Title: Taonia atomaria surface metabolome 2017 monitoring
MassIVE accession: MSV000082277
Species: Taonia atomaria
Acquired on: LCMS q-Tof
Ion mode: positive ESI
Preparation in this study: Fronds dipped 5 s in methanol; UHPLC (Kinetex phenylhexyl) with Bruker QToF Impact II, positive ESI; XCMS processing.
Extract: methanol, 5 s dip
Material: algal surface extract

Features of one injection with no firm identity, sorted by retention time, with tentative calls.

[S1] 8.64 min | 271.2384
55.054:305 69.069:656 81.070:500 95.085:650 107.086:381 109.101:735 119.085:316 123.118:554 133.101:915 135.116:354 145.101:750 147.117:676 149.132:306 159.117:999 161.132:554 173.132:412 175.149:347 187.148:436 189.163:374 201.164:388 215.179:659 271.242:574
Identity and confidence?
Ion formula probably C20H31+. Confidence 0.80.
Annotated peaks: 271.242 = C20H31+ (precursor); 215.179 = C16H23+ (C4H8 lost); 201.164 = C15H21+ (C5H10 lost); 189.163 = C14H21+ (C6H10 lost); 187.148 = C14H19+ (C6H12 lost); 173.132 = C13H17+ (C7H14 lost); 161.132 = C12H17+; 159.117 = C12H15+; 149.132 = C11H17+; 147.117 = C11H15+; 145.101 = C11H13+; 135.116 = C10H15+; 133.101 = C10H13+; 119.085 = C9H11+; 109.101 = C8H13+; 107.086 = C8H11+; 95.085 = C7H11+; 81.070 = C6H9+; 69.069 = C5H9+; 55.054 = C4H7+

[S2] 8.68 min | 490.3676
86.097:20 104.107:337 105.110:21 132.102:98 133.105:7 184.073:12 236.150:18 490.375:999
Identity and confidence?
[M+H]+ of C26H51NO7; probably LDGCC 16:0, CCCCCCCCCCCCCCCC(=O)OCC(O)COC(OCC[N+](C)(C)C)C(=O)[O-] or a near isomer. Confidence 0.83.
Annotated peaks: 490.375 = C26H52NO7+ (precursor); 236.150 = C10H22NO5+; 132.102 = C6H14NO2+; 104.107 = C5H14NO+; 86.097 = C5H12N+
Structure candidates for C26H51NO7 [M+H]+, most likely first: LDGCC 16:0, CCCCCCCCCCCCCCCC(=O)OCC(O)COC(OCC[N+](C)(C)C)C(=O)[O-], p=0.83; not listed, p=0.17

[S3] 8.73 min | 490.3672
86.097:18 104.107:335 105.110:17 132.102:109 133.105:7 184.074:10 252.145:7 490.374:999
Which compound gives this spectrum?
[M+H]+ of C26H51NO7; probably LDGCC 16:0, CCCCCCCCCCCCCCCC(=O)OCC(O)COC(OCC[N+](C)(C)C)C(=O)[O-] or a near isomer. Confidence 0.84.
Annotated peaks: 490.374 = C26H52NO7+ (precursor); 132.102 = C6H14NO2+; 104.107 = C5H14NO+; 86.097 = C5H12N+
Structure candidates for C26H51NO7 [M+H]+, most likely first: LDGCC 16:0, CCCCCCCCCCCCCCCC(=O)OCC(O)COC(OCC[N+](C)(C)C)C(=O)[O-], p=0.84; not listed, p=0.16

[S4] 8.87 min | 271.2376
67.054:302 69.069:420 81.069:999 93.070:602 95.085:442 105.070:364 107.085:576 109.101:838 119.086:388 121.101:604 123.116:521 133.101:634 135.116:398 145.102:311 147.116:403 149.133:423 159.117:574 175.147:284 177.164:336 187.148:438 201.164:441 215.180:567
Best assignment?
By mass alone: 135.116 C10H15+, 123.116 C9H15+, 121.101 C9H13+, 109.101 C8H13+, 107.085 C8H11+, 95.085 C7H11+, 93.070 C7H9+, 81.069 C6H9+, 69.069 C5H9+, 67.054 C5H7+. No confident formula. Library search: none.

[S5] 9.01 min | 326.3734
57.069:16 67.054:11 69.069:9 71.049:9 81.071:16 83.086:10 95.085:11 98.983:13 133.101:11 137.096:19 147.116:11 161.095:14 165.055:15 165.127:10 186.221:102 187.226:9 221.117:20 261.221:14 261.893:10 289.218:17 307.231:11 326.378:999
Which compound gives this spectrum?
By mass alone: 95.085 C7H11+, 83.086 C6H11+, 69.069 C5H9+, 67.054 C5H7+, 57.069 C4H9+. No confident formula. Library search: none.

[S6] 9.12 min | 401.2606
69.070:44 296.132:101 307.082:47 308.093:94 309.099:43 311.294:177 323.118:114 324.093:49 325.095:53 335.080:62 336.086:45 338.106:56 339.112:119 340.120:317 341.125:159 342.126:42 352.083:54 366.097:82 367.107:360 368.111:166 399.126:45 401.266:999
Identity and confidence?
By mass alone: 69.070 C5H9+. No confident formula. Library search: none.

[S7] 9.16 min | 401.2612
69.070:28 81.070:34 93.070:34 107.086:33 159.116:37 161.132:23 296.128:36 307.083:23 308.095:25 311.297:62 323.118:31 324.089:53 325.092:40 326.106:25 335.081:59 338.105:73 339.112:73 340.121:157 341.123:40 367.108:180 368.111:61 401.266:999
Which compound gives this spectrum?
By mass alone: 161.132 C12H17+, 159.116 C12H15+, 107.086 C8H11+, 93.070 C7H9+, 81.070 C6H9+, 69.070 C5H9+. No confident formula. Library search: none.

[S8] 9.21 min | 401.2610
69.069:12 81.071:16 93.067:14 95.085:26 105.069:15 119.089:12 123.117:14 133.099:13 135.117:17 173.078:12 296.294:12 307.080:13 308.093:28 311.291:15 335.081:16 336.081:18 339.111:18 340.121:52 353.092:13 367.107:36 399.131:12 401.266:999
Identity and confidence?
By mass alone: 135.117 C10H15+, 123.117 C9H15+, 95.085 C7H11+, 81.071 C6H9+. No confident formula. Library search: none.

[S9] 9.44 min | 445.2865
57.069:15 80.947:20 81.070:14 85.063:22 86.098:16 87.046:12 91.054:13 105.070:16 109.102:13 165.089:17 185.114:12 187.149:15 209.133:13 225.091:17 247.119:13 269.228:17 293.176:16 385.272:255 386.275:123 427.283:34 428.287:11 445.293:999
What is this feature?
C25H42NaO5+; most likely C25H42O5 as [M+Na]+. No structure assigned. This scan alone may not settle the call. Confidence 0.84.
Annotated peaks: 445.293 = C25H42NaO5+ (precursor); 427.283 = C25H40NaO4+ (H2O lost); 385.272 = C23H38NaO3+ (C2H4O2 lost); 293.176 = C17H25O4+; 209.133 = C16H17+; 187.149 = C14H19+; 185.114 = C8H18NaO3+; 165.089 = C8H14NaO2+; 109.102 = C8H13+; 105.070 = C8H9+; 91.054 = C7H7+; 81.070 = C6H9+; 57.069 = C4H9+

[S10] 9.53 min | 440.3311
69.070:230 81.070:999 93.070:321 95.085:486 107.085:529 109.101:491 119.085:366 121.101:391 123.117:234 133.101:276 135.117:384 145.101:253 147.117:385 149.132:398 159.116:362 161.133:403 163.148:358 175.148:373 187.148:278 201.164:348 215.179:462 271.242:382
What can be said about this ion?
Ion formula probably C25H46NO5+. Another ion of the same compound would help confirm this. Confidence 0.70.
Annotated peaks: 215.179 = C16H23+; 201.164 = C15H21+; 187.148 = C14H19+; 175.148 = C13H19+; 163.148 = C12H19+; 161.133 = C12H17+; 159.116 = C12H15+; 149.132 = C11H17+; 147.117 = C11H15+; 145.101 = C11H13+; 135.117 = C10H15+; 133.101 = C10H13+; 123.117 = C9H15+; 121.101 = C9H13+; 119.085 = C9H11+; 109.101 = C8H13+; 107.085 = C8H11+; 95.085 = C7H11+; 93.070 = C7H9+; 81.070 = C6H9+; 69.070 = C5H9+

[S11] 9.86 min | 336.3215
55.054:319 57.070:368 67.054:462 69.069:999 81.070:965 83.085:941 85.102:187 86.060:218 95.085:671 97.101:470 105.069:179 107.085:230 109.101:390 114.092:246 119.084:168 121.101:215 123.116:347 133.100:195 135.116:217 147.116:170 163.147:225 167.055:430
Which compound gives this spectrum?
Composition C22H42NO+; not identified further. Confidence 0.97.
Annotated peaks: 163.147 = C12H19+; 147.116 = C11H15+; 135.116 = C10H15+; 133.100 = C10H13+; 123.116 = C9H15+; 121.101 = C9H13+; 119.084 = C9H11+; 114.092 = C6H12NO+; 109.101 = C8H13+; 107.085 = C8H11+; 97.101 = C7H13+; 95.085 = C7H11+; 86.060 = C4H8NO+; 83.085 = C6H11+; 81.070 = C6H9+; 69.069 = C5H9+; 67.054 = C5H7+; 57.070 = C4H9+; 55.054 = C4H7+

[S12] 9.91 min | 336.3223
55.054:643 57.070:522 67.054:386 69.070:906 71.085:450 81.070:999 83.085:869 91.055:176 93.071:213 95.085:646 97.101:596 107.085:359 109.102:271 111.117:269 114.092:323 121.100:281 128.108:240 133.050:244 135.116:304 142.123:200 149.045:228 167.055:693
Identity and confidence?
Composition C22H42NO+; not identified further. Confidence 0.97.
Annotated peaks: 142.123 = C8H16NO+; 135.116 = C10H15+; 121.100 = C9H13+; 114.092 = C6H12NO+; 111.117 = C8H15+; 107.085 = C8H11+; 97.101 = C7H13+; 95.085 = C7H11+; 83.085 = C6H11+; 81.070 = C6H9+; 71.085 = C5H11+; 69.070 = C5H9+; 67.054 = C5H7+; 57.070 = C4H9+; 55.054 = C4H7+

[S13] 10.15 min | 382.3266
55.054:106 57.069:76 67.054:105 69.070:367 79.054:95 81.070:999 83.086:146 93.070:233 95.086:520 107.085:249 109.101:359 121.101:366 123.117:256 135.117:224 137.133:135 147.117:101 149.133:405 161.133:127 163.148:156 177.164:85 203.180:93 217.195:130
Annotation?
C23H44NO3+; most likely C23H40O3 as [M+NH4]+. No structure assigned. Class: Prenol lipids. Confidence 0.86.
Annotated peaks: 203.180 = C15H23+; 177.164 = C13H21+; 163.148 = C12H19+; 161.133 = C12H17+; 149.133 = C11H17+; 147.117 = C11H15+; 137.133 = C10H17+; 135.117 = C10H15+; 123.117 = C9H15+; 121.101 = C9H13+; 109.101 = C8H13+; 107.085 = C8H11+; 95.086 = C7H11+; 93.070 = C7H9+; 83.086 = C6H11+; 81.070 = C6H9+; 79.054 = C6H7+; 69.070 = C5H9+; 67.054 = C5H7+; 57.069 = C4H9+; 55.054 = C4H7+

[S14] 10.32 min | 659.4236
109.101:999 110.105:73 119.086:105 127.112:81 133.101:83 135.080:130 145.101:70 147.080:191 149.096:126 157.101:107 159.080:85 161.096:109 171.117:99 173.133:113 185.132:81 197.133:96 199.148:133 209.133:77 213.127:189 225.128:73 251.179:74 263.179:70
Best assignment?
[M+H]+ of C42H58O6, probably Fucoxanthin, CC(=O)OC1CC(C)(C)C(=C=CC(C)=CC=CC(C)=CC=CC=C(C)C=CC=C(C)C(=O)CC23OC2(C)CC(O)CC3(C)C)C(C)(O)C1. Class: Prenol lipids. Confidence 0.86.
Annotated peaks: 263.179 = C20H23+; 251.179 = C19H23+; 225.128 = C16H17O+; 213.127 = C15H17O+; 209.133 = C16H17+; 199.148 = C15H19+; 197.133 = C15H17+; 185.132 = C14H17+; 173.133 = C13H17+; 171.117 = C13H15+; 161.096 = C11H13O+; 159.080 = C11H11O+; 157.101 = C12H13+; 149.096 = C10H13O+; 147.080 = C10H11O+; 145.101 = C11H13+; 135.080 = C9H11O+; 133.101 = C10H13+; 127.112 = C8H15O+; 119.086 = C9H11+; 109.101 = C8H13+
Structure candidates for C42H58O6 [M+H]+, most likely first: Fucoxanthin, CC(=O)OC1CC(C)(C)C(=C=CC(C)=CC=CC(C)=CC=CC=C(C)C=CC=C(C)C(=O)CC23OC2(C)CC(O)CC3(C)C)C(C)(O)C1, p=0.86; not listed, p=0.14

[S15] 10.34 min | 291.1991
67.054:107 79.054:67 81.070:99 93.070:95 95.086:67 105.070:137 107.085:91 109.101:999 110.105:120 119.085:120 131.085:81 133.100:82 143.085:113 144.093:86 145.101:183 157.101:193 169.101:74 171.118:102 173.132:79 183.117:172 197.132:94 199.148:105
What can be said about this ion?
By mass alone: 81.070 C6H9+, 79.054 C6H7+, 67.054 C5H7+. No confident formula. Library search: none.

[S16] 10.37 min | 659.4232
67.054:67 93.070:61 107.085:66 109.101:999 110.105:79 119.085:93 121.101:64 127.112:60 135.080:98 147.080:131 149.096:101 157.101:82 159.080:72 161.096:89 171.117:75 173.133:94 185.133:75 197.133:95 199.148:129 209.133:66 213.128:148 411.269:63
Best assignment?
[M+H]+ of C42H58O6, probably Fucoxanthin, CC(=O)OC1CC(C)(C)C(=C=CC(C)=CC=CC(C)=CC=CC=C(C)C=CC=C(C)C(=O)CC23OC2(C)CC(O)CC3(C)C)C(C)(O)C1. Class: Prenol lipids. Confidence 0.86.
Annotated peaks: 411.269 = C30H35O+; 213.128 = C15H17O+; 209.133 = C16H17+; 199.148 = C15H19+; 197.133 = C15H17+; 185.133 = C14H17+; 173.133 = C13H17+; 171.117 = C13H15+; 161.096 = C11H13O+; 159.080 = C11H11O+; 157.101 = C12H13+; 149.096 = C10H13O+; 147.080 = C10H11O+; 135.080 = C9H11O+; 127.112 = C8H15O+; 121.101 = C9H13+; 119.085 = C9H11+; 109.101 = C8H13+; 107.085 = C8H11+; 93.070 = C7H9+; 67.054 = C5H7+
Structure candidates for C42H58O6 [M+H]+, most likely first: Fucoxanthin, CC(=O)OC1CC(C)(C)C(=C=CC(C)=CC=CC(C)=CC=CC=C(C)C=CC=C(C)C(=O)CC23OC2(C)CC(O)CC3(C)C)C(C)(O)C1, p=0.86; not listed, p=0.14

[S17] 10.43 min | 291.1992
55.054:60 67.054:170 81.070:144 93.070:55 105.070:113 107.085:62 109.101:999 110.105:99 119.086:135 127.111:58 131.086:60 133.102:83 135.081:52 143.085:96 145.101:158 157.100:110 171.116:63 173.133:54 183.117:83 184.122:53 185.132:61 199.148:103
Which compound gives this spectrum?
By mass alone: 81.070 C6H9+, 67.054 C5H7+, 55.054 C4H7+. No confident formula. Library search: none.

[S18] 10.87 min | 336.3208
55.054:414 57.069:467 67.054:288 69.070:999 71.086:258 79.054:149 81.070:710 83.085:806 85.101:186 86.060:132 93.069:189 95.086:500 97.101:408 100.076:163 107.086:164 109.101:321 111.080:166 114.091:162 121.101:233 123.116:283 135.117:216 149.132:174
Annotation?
A weak lead: FA 22:2 amide, C22H41NO, [M+H]+. Confidence 0.90.
Annotated peaks: 149.132 = C11H17+; 135.117 = C10H15+; 123.116 = C9H15+; 121.101 = C9H13+; 114.091 = C6H12NO+; 111.080 = C7H11O+; 109.101 = C8H13+; 107.086 = C8H11+; 100.076 = C5H10NO+; 97.101 = C7H13+; 95.086 = C7H11+; 93.069 = C7H9+; 86.060 = C4H8NO+; 85.101 = C6H13+; 83.085 = C6H11+; 81.070 = C6H9+; 79.054 = C6H7+; 71.086 = C5H11+; 69.070 = C5H9+; 67.054 = C5H7+; 57.069 = C4H9+; 55.054 = C4H7+

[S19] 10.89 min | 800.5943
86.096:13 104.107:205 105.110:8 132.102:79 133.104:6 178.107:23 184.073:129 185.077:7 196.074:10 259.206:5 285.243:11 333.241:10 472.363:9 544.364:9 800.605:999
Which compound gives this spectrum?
By mass alone: 104.107 C5H14NO+, 86.096 C5H12N+. Often a marker: 104.107 (choline); isomers are possible. No confident formula. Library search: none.

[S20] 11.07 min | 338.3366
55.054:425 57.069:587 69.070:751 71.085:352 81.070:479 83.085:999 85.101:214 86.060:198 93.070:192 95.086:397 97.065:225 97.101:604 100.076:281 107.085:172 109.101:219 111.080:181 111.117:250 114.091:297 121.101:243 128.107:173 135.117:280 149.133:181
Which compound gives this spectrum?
A weak lead: FA 22:1 amide, C22H43NO, [M+H]+. Confidence 0.58.
Annotated peaks: 149.133 = C11H17+; 135.117 = C10H15+; 128.107 = C7H14NO+; 121.101 = C9H13+; 114.091 = C6H12NO+; 111.117 = C8H15+; 111.080 = C7H11O+; 109.101 = C8H13+; 107.085 = C8H11+; 100.076 = C5H10NO+; 97.101 = C7H13+; 97.065 = C6H9O+; 95.086 = C7H11+; 93.070 = C7H9+; 86.060 = C4H8NO+; 85.101 = C6H13+; 83.085 = C6H11+; 81.070 = C6H9+; 71.085 = C5H11+; 69.070 = C5H9+; 57.069 = C4H9+; 55.054 = C4H7+

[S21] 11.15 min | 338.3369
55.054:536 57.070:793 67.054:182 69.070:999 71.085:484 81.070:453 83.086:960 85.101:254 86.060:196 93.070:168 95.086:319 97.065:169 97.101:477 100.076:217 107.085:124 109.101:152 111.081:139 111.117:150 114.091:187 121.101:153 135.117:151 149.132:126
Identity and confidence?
A weak lead: FA 22:1 amide, C22H43NO, [M+H]+. Confidence 0.51.
Annotated peaks: 149.132 = C11H17+; 135.117 = C10H15+; 121.101 = C9H13+; 114.091 = C6H12NO+; 111.117 = C8H15+; 111.081 = C7H11O+; 109.101 = C8H13+; 107.085 = C8H11+; 100.076 = C5H10NO+; 97.101 = C7H13+; 97.065 = C6H9O+; 95.086 = C7H11+; 93.070 = C7H9+; 86.060 = C4H8NO+; 85.101 = C6H13+; 83.086 = C6H11+; 81.070 = C6H9+; 71.085 = C5H11+; 69.070 = C5H9+; 67.054 = C5H7+; 57.070 = C4H9+; 55.054 = C4H7+

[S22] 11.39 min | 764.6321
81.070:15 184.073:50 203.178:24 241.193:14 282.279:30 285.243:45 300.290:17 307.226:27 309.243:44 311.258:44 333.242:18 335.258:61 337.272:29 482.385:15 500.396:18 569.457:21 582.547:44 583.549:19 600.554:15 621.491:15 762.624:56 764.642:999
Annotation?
By mass alone: 81.070 C6H9+. No confident formula. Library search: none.
